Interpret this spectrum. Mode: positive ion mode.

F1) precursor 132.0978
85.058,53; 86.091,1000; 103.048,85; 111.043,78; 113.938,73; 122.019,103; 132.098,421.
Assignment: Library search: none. No formula scored well. Neutral losses: CH2O2 to 86.091. RT 0.4 min.

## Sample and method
Organism: Homo sapiens
Instrument: maXis
Material: urine
Clinical group: healthy
Dataset: DrugMetabolism
